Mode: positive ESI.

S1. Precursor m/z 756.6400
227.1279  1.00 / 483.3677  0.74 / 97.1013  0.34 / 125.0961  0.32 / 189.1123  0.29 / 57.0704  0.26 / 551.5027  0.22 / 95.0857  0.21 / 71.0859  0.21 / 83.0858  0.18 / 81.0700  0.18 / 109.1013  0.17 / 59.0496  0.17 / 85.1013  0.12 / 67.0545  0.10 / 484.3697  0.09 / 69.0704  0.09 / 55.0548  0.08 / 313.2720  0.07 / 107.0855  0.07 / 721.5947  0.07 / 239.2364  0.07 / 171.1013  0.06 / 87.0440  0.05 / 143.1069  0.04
Low-mass fragments fit 109.1013 C8H13+, 107.0855 C8H11+, 97.1013 C7H13+, 95.0857 C7H11+, 85.1013 C6H13+, 83.0858 C6H11+, 81.0700 C6H9+, 71.0859 C5H11+, 69.0704 C5H9+, 67.0545 C5H7+, 59.0496 C3H7O+, 57.0704 C4H9+, 55.0548 C4H7+. It comes off at 7.1 min.

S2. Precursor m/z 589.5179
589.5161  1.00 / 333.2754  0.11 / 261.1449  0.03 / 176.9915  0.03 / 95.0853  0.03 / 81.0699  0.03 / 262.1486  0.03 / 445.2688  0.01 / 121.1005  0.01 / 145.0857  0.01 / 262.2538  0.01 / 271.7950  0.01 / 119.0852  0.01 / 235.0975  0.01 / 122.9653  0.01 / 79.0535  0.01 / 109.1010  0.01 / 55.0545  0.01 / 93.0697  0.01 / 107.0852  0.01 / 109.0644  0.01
Ion formula probably C38H69O4+. It comes off at 7.1 min.

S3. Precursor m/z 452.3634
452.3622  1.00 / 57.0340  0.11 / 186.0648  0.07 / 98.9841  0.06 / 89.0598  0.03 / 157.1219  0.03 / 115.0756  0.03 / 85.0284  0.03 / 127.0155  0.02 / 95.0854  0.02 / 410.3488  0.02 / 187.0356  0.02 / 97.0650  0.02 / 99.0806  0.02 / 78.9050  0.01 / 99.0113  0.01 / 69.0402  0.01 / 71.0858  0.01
Low-mass fragments fit 95.0854 C7H11+, 89.0598 C4H9O2+, 85.0284 C4H5O2+, 71.0858 C5H11+, 57.0340 C3H5O+. Possible markers: 89.0598 (polyethylene glycol unit). It comes off at 7.1 min.

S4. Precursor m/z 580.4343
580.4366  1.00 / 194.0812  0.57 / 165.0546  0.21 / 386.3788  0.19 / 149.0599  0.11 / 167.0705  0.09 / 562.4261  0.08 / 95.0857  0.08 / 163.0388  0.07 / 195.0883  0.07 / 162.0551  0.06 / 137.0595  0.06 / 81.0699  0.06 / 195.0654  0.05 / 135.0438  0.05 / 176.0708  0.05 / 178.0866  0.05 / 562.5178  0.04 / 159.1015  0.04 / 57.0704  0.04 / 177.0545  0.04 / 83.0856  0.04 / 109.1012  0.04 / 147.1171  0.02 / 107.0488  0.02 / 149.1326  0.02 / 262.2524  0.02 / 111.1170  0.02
Mass differences fit H2O to 562.4261. Candidate ion formulas, none certain: C30H63NO7P+ (score 0.51, explains 96%); C37H58NO4+ (score 0.45, explains 96%). The first would be C30H62NO7P as [M+H]+. If C30H63NO7P+: fragment formulas: 562.4261 C30H61NO6P+, 386.3788 C27H48N+, 195.0654 C10H11O4+, 194.0812 C10H12NO3+, 178.0866 C10H12NO2+, 177.0545 C10H9O3+, 176.0708 C10H10NO2+, 167.0705 C9H11O3+, 165.0546 C9H9O3+, 163.0388 C9H7O3+, 162.0551 C9H8NO2+, 159.1015 C8H15O3+, 149.0599 C9H9O2+, 137.0595 C8H9O2+, 135.0438 C8H7O2+, 109.1012 C8H13+, 95.0857 C7H11+, 83.0856 C6H11+, 81.0699 C6H9+, 57.0704 C4H9+. It comes off at 7.1 min.

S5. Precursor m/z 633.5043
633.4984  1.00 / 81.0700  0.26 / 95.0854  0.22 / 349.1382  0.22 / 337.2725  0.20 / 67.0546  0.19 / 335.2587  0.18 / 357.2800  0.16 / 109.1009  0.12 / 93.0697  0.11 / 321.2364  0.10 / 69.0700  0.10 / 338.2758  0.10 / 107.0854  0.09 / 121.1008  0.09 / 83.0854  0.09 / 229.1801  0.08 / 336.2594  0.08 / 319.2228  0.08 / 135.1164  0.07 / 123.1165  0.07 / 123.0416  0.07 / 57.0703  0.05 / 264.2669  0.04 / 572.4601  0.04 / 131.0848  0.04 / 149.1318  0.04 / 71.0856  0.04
Low-mass fragments fit 149.1318 C11H17+, 131.0848 C10H11+, 123.1165 C9H15+, 109.1009 C8H13+, 107.0854 C8H11+, 95.0854 C7H11+, 93.0697 C7H9+, 83.0854 C6H11+, 81.0700 C6H9+, 71.0856 C5H11+, 69.0700 C5H9+, 67.0546 C5H7+, 57.0703 C4H9+. It comes off at 7.1 min.

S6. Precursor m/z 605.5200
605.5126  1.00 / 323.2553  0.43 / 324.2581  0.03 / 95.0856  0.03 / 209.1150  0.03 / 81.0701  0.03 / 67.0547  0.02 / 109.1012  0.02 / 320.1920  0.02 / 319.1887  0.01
Low-mass fragments fit 95.0856 C7H11+, 81.0701 C6H9+. It comes off at 7.1 min.

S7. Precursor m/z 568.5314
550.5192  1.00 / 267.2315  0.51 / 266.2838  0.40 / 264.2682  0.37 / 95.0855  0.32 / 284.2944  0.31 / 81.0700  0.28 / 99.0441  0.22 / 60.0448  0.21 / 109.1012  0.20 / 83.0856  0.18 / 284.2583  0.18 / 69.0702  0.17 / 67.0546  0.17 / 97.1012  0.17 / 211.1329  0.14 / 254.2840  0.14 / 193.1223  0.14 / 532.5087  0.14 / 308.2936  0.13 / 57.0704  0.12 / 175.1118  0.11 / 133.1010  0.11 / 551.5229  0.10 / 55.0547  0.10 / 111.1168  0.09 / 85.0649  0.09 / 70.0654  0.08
Tentatively the lipid Cer 35:1;O3 (C35H69NO4, [M+H]+). Confidence 0.61. It comes off at 7.1 min.
Fragment ions: 550.5192: C35H68NO3+; 532.5087: C35H66NO2+; 308.2936: C20H38NO+; 284.2944: C18H38NO+; 284.2583: C17H34NO2+; 267.2315: C17H31O2+; 266.2838: C18H36N+; 264.2682: C18H34N+; 254.2840: C17H36N+; 211.1329: C12H19O3+; 193.1223: C12H17O2+; 175.1118: C12H15O+; 111.1168: C8H15+; 109.1012: C8H13+; 99.0441: C5H7O2+; 97.1012: C7H13+; 95.0855: C7H11+; 85.0649: C5H9O+; 83.0856: C6H11+; 81.0700: C6H9+; 70.0654: C4H8N+; 69.0702: C5H9+; 67.0546: C5H7+; 60.0448: C2H6NO+; 57.0704: C4H9+; 55.0547: C4H7+

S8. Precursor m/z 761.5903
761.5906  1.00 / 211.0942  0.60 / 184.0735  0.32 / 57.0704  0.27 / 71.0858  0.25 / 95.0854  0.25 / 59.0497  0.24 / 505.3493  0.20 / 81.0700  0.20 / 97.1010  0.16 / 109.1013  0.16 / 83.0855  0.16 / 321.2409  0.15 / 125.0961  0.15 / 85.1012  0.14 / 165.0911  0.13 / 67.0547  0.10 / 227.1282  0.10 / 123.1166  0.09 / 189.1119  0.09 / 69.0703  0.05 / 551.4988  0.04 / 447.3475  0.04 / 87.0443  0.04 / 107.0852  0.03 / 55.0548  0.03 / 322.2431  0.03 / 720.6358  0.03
Low-mass fragments fit 123.1166 C9H15+, 109.1013 C8H13+, 107.0852 C8H11+, 97.1010 C7H13+, 95.0854 C7H11+, 87.0443 C4H7O2+, 85.1012 C6H13+, 83.0855 C6H11+, 81.0700 C6H9+, 71.0858 C5H11+, 69.0703 C5H9+, 67.0547 C5H7+, 59.0497 C3H7O+, 57.0704 C4H9+. It comes off at 7.1 min.

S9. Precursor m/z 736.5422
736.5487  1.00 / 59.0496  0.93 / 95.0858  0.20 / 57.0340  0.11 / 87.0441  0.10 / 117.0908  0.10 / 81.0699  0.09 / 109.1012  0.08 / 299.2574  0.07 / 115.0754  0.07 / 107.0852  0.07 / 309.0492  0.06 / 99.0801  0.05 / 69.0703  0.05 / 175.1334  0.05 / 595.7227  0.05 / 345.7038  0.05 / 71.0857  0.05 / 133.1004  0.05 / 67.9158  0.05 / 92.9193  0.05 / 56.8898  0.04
Low-mass fragments fit 109.1012 C8H13+, 107.0852 C8H11+, 95.0858 C7H11+, 87.0441 C4H7O2+, 81.0699 C6H9+, 71.0857 C5H11+, 69.0703 C5H9+, 59.0496 C3H7O+, 57.0340 C3H5O+. It comes off at 7.1 min.

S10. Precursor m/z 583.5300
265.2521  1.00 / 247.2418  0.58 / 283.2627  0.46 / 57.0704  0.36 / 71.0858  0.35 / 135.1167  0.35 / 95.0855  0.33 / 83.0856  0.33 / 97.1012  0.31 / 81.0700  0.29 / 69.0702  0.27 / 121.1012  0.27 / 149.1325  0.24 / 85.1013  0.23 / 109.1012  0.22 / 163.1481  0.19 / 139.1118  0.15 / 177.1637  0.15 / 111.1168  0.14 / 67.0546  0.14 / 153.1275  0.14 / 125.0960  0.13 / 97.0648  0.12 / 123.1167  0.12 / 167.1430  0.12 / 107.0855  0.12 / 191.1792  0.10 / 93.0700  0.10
Ion formula probably C36H71O5+. This ion alone may not settle the call. Confidence 0.80. It comes off at 7.1 min.
Fragment ions: 283.2627: C18H35O2+; 265.2521: C18H33O+; 247.2418: C18H31+; 191.1792: C14H23+; 177.1637: C13H21+; 167.1430: C11H19O+; 163.1481: C12H19+; 153.1275: C10H17O+; 149.1325: C11H17+; 139.1118: C9H15O+; 125.0960: C8H13O+; 123.1167: C9H15+; 111.1168: C8H15+; 109.1012: C8H13+; 107.0855: C8H11+; 97.1012: C7H13+; 97.0648: C6H9O+; 95.0855: C7H11+; 93.0700: C7H9+; 85.1013: C6H13+; 83.0856: C6H11+; 81.0700: C6H9+; 71.0858: C5H11+; 69.0702: C5H9+; 67.0546: C5H7+; 57.0704: C4H9+

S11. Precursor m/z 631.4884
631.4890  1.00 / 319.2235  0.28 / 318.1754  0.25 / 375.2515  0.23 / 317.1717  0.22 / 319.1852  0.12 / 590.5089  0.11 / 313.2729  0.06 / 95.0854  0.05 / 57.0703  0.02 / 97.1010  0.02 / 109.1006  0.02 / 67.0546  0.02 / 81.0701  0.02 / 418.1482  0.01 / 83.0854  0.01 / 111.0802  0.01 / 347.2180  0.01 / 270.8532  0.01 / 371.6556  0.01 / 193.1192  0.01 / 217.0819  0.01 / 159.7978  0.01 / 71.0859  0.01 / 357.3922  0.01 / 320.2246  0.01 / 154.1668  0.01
Ion formula probably C37H68NaO6+. It comes off at 7.1 min.
Fragment ions: 631.4890: precursor; 375.2515: C21H36NaO4+; 347.2180: C19H32NaO4+; 319.2235: C18H32NaO3+; 317.1717: C17H26NaO4+; 313.2729: C19H37O3+; 193.1192: C10H18NaO2+; 111.0802: C7H11O+; 109.1006: C8H13+; 97.1010: C7H13+; 95.0854: C7H11+; 83.0854: C6H11+; 81.0701: C6H9+; 71.0859: C5H11+; 67.0546: C5H7+; 57.0703: C4H9+

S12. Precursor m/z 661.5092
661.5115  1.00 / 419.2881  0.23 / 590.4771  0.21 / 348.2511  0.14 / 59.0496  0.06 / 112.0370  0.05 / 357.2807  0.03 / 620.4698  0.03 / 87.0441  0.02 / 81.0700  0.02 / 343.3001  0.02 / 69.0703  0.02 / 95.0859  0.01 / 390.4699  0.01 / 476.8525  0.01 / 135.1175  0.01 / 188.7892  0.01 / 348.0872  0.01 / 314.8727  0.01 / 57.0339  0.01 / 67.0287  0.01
Low-mass fragments fit 95.0859 C7H11+, 87.0441 C4H7O2+, 81.0700 C6H9+, 69.0703 C5H9+, 59.0496 C3H7O+. It comes off at 7.2 min.

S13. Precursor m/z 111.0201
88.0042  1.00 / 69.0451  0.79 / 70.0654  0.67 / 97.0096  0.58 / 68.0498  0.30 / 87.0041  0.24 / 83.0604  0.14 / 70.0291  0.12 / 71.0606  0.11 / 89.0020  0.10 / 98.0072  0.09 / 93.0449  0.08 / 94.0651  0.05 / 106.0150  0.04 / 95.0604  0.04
Unknown. It comes off at 7.2 min.

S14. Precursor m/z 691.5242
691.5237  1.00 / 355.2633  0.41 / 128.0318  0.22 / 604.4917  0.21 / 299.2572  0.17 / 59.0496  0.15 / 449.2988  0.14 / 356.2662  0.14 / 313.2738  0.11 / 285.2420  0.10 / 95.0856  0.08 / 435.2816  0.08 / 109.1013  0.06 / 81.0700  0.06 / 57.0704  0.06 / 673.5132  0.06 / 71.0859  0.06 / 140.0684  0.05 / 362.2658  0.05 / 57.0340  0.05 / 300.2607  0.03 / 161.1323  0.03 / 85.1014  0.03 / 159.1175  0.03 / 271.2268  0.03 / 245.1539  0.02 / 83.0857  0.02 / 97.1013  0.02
[M+Na]+ of C38H72N2O7; a weak lead is CCCCCCCCCCCCCCCCC(=O)OC(CCCCCCCC)CCCCCCC(=O)NCC(=O)NC(CO)C(=O)O or something close to it. This ion alone may not settle the call. Confidence 0.51. It comes off at 7.2 min.
Fragment ions: 691.5237: precursor; 673.5132: C38H70N2NaO6+; 449.2988: C23H42N2NaO5+; 435.2816: C22H40N2NaO5+; 362.2658: C20H37NNaO3+; 355.2633: C24H35O2+; 313.2738: C19H37O3+; 299.2572: C18H35O3+; 285.2420: C17H33O3+; 271.2268: C16H31O3+; 245.1539: C16H21O2+; 161.1323: C12H17+; 159.1175: C12H15+; 140.0684: C5H11NNaO2+; 128.0318: C3H7NNaO3+; 109.1013: C8H13+; 97.1013: C7H13+; 95.0856: C7H11+; 85.1014: C6H13+; 83.0857: C6H11+; 81.0700: C6H9+; 71.0859: C5H11+; 59.0496: C3H7O+; 57.0704: C4H9+; 57.0340: C3H5O+

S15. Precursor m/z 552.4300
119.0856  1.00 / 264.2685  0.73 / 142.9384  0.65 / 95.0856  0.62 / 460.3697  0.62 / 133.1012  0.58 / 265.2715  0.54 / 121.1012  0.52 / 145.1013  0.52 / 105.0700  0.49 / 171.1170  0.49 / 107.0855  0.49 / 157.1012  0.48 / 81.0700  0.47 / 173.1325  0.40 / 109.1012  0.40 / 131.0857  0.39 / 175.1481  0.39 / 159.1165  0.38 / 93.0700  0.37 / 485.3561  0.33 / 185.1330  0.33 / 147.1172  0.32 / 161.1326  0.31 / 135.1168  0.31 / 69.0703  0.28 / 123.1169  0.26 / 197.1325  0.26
Low-mass fragments fit 173.1325 C13H17+, 171.1170 C13H15+, 161.1326 C12H17+, 159.1165 C12H15+, 157.1012 C12H13+, 147.1172 C11H15+, 145.1013 C11H13+, 131.0857 C10H11+, 123.1169 C9H15+, 119.0856 C9H11+, 109.1012 C8H13+, 107.0855 C8H11+, 105.0700 C8H9+, 95.0856 C7H11+, 93.0700 C7H9+, 81.0700 C6H9+, 69.0703 C5H9+. It comes off at 7.2 min.

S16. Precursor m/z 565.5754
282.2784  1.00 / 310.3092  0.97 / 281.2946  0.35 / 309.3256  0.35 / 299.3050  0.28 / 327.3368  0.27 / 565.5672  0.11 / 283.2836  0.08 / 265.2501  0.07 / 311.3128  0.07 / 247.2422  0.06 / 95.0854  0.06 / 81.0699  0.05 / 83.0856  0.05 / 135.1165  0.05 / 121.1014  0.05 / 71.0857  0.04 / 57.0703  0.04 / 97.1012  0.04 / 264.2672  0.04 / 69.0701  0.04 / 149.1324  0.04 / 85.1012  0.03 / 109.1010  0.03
Low-mass fragments fit 95.0854 C7H11+, 81.0699 C6H9+. It comes off at 7.2 min.

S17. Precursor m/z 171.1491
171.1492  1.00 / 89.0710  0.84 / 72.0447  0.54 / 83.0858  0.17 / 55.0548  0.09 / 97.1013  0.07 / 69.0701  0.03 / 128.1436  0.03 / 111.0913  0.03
C9H19N2O+; most likely C9H18N2O as [M+H]+. No structure assigned. Confidence 0.89. It comes off at 7.2 min.
Fragment ions: 171.1492: precursor; 97.1013: C7H13+; 89.0710: C3H9N2O+; 83.0858: C6H11+; 72.0447: C3H6NO+; 55.0548: C4H7+
Candidates for C9H18N2O [M+H]+, with the chance of each: 3-Cyclohexyl-1,1-dimethylurea, CN(C)C(=O)NC1CCCCC1: 28%; other: 72%

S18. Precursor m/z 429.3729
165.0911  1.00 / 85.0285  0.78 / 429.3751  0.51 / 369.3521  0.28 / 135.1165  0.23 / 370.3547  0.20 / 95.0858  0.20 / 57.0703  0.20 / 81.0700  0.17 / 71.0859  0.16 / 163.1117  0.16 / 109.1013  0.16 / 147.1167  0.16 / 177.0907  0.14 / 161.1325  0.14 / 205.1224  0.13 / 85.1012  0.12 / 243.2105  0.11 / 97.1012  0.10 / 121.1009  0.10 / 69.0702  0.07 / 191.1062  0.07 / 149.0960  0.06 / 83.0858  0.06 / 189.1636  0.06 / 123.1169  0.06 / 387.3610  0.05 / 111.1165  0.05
The ion is C29H49O2+. Likely class: Prenol lipids. This scan alone may not settle the call. Confidence 0.96. It comes off at 7.2 min.
Fragment ions: 429.3751: precursor; 387.3610: C27H47O+; 369.3521: C27H45+; 243.2105: C18H27+; 205.1224: C13H17O2+; 191.1062: C12H15O2+; 189.1636: C14H21+; 177.0907: C11H13O2+; 165.0911: C10H13O2+; 163.1117: C11H15O+; 161.1325: C12H17+; 149.0960: C10H13O+; 147.1167: C11H15+; 123.1169: C9H15+; 111.1165: C8H15+; 109.1013: C8H13+; 97.1012: C7H13+; 95.0858: C7H11+; 85.1012: C6H13+; 85.0285: C4H5O2+; 83.0858: C6H11+; 81.0700: C6H9+; 71.0859: C5H11+; 69.0702: C5H9+; 57.0703: C4H9+
Candidates for C29H48O2 [M+H]+, with the chance of each: Cc1c(C)c2c(c(C)c1O)CCC(C)(C=CCC(C)CCCC(C)CCCC(C)C)O2: 23%; other: 77%

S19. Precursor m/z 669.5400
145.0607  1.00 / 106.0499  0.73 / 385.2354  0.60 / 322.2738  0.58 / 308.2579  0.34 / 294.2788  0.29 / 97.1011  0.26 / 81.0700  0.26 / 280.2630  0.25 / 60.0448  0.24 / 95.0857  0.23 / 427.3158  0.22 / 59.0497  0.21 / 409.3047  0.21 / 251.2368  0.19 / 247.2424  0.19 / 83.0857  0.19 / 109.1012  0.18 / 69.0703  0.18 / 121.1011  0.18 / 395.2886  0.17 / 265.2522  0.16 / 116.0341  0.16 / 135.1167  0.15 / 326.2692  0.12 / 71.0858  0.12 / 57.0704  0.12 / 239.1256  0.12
C38H73N2O7+; most likely C38H72N2O7 as [M+H]+. No structure assigned. Likely class: Carboxylic acids and derivatives. Confidence 0.98. It comes off at 7.2 min.
Fragment ions: 427.3158: C23H43N2O5+; 409.3047: C23H41N2O4+; 385.2354: C19H33N2O6+; 326.2692: C19H36NO3+; 322.2738: C20H36NO2+; 308.2579: C19H34NO2+; 294.2788: C19H36NO+; 280.2630: C18H34NO+; 265.2522: C18H33O+; 251.2368: C17H31O+; 247.2424: C18H31+; 145.0607: C5H9N2O3+; 116.0341: C4H6NO3+; 109.1012: C8H13+; 106.0499: C3H8NO3+; 97.1011: C7H13+; 95.0857: C7H11+; 83.0857: C6H11+; 81.0700: C6H9+; 71.0858: C5H11+; 69.0703: C5H9+; 60.0448: C2H6NO+; 59.0497: C3H7O+; 57.0704: C4H9+
Candidates for C38H72N2O7 [M+H]+, with the chance of each: CC(C)CCCCCCCCCCCCC(=O)OC(CCCCCCCCCCCC(C)C)CC(=O)NCC(=O)NC(CO)C(=O)O (in silico): 7%; CCCCCCCCCCCCCCC(=O)OC(CCCCCCCCC)CCCCCCCC(=O)NCC(=O)NC(CO)C(=O)O: 3%; CC(C)CCCCCCCCCCCCC(CC(=O)NCC(=O)NC(CO)C(=O)O)OC(=O)CCCCCCCCCCCC(C)C (in silico): 3%; other: 87%

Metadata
Sample origin: Homo sapiens
Acquired on: Q Exactive
Method: C18 positive ESI, Q Exactive
Clinical group: healthy
Material: feces
Extract: ethanol-water (9:1)
Dataset: Amerindians UrbanizationGradient
Tags: feces, urine, skin, urban
